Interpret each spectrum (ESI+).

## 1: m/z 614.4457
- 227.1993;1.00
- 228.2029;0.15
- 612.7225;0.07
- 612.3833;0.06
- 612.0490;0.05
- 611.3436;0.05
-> Ion C30H64NO11+, likely [M+NH4]+ of C30H60O11; structure open. Another ion of the same compound would help confirm this. Confidence 0.75. RT 479 s.
Peak assignments: 227.1993: C14H27O2+

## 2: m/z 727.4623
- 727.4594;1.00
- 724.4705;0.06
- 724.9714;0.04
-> Composition C37H68NaO12+; not identified further. Another ion of the same compound would help confirm this. RT 484 s.

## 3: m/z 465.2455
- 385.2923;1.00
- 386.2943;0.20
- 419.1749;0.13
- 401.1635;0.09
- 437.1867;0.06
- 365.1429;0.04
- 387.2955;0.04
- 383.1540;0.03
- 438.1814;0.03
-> Tentatively CCCCCCCCCCCCOCCOCCOCCOCCOS(=O)(=O)O or a related isomer (C20H42O8S, [M+Na]+). Confidence 0.66. RT 461 s.
Chance of each structure for C20H42O8S [M+Na]+: CCCCCCCCCCCCOCCOCCOCCOCCOS(=O)(=O)O (0.66); other (0.34)
Peak assignments: 385.2923: C20H42NaO5+ loss of SO3

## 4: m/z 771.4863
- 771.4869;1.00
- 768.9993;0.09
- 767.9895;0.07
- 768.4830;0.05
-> Composition C39H72NaO13+; not identified further. Another ion of the same compound would help confirm this. RT 483 s.

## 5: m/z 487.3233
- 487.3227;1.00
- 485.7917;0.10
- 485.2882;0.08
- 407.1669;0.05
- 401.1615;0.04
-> Best ion formula, uncertain: C24H48NaO8+. Another ion of the same compound would help confirm this. RT 483 s.

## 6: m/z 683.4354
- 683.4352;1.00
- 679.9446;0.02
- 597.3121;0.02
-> Best ion formula, uncertain: C37H63O11+. This scan alone may not settle the call. RT 486 s.

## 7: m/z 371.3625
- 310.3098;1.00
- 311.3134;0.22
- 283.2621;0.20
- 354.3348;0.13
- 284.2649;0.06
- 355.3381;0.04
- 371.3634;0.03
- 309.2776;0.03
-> Ion C22H47N2O2+, likely [M+H]+ of C22H46N2O2; structure open. Confidence 0.99. RT 484 s.
Chance of each structure for C22H46N2O2 [M+H]+: N-[2-(2-hydroxyethylamino)ethyl]octadecanamide, CCCCCCCCCCCCCCCCCC(=O)NCCNCCO (0.30); N-(2-aminoethyl)-N-(2-hydroxyethyl)octadecanamide, CCCCCCCCCCCCCCCCCC(=O)N(CCN)CCO (0.03); other (0.67)
Peak assignments: 371.3634: C22H47N2O2+ precursor; 354.3348: C22H44NO2+ loss of NH3; 310.3098: C20H40NO+ loss of C2H7NO; 283.2621: C18H35O2+ loss of C4H12N2

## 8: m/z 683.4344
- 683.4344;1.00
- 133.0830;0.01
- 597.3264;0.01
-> Best ion formula, uncertain: C37H63O11+. This scan alone may not settle the call. RT 487 s.

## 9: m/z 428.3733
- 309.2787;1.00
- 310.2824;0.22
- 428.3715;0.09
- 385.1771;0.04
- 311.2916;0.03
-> Tentatively CCCCCCCCC=CCCCCCCCC(=O)OCC[N+](C)(CCO)CCO or a related isomer (C25H50NO4, [M]+). Confidence 0.59. RT 487 s.
Chance of each structure for C25H50NO4 [M]+: CCCCCCCCC=CCCCCCCCC(=O)OCC[N+](C)(CCO)CCO (0.59); other (0.41)
Peak assignments: 428.3715: C25H50NO4+ precursor; 309.2787: C20H37O2+ loss of C5H13NO2

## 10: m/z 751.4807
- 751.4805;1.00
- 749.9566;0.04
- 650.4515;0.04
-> Composition C36H72NaO14+; not identified further. Another ion of the same compound would help confirm this. RT 476 s.

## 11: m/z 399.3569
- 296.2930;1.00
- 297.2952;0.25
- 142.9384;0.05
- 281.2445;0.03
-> [M+H]+ of C23H46N2O3; probably pendecamaine, CCCCCCCCCCCCCCCC(=O)NCCC[N+](C)(C)CC(=O)[O-] or a near isomer. Class: Carboxylic acids and derivatives. Confidence 0.80. RT 451 s.
Chance of each structure for C23H46N2O3 [M+H]+: pendecamaine, CCCCCCCCCCCCCCCC(=O)NCCC[N+](C)(C)CC(=O)[O-] (0.80); other (0.20)
Peak assignments: 296.2930: C19H38NO+ loss of C4H9NO2

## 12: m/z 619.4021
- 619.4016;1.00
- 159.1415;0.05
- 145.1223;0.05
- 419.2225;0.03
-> Ion C30H60NaO11+, likely [M+Na]+ of C30H60O11; structure open. This scan alone may not settle the call. Confidence 0.75. RT 480 s.
Chance of each structure for C30H60O11 [M+Na]+: CCCCCCCCCCCC(=O)OCCOCCOCCOCCOCCOCCOCCOCCOCCO (0.36); other (0.64)
Peak assignments: 619.4016: C30H60NaO11+ precursor; 419.2225: C18H36NaO9+; 145.1223: C8H17O2+

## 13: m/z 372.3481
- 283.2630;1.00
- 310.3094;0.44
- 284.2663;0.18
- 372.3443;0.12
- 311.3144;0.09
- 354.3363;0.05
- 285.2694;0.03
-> Ion C22H46NO3+, likely [M+H]+ of C22H45NO3; structure open. Confidence 0.82. RT 485 s.
Chance of each structure for C22H46NO3 [M]+: 2-hexadecanoyloxyethyl-(2-hydroxyethyl)-dimethylazanium, CCCCCCCCCCCCCCCC(=O)OCC[N+](C)(C)CCO (0.11); other (0.89)
Peak assignments: 372.3443: C22H46NO3+ precursor; 354.3363: C22H44NO2+ loss of H2O; 310.3094: C20H40NO+ loss of C2H6O2; 283.2630: C18H35O2+ loss of C4H11NO

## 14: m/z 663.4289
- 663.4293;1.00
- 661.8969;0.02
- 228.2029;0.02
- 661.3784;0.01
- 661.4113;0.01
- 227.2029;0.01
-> Best ion formula, uncertain: C32H64NaO12+. This scan alone may not settle the call. RT 478 s.

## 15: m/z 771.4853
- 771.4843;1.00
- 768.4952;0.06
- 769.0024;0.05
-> Composition C39H72NaO13+; not identified further. Another ion of the same compound would help confirm this. RT 484 s.

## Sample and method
Study organism: Homo sapiens
MS platform: maXis
Health: no asthma
Material: child mattress dust
Study: Mattress Dust
Tags: asthma
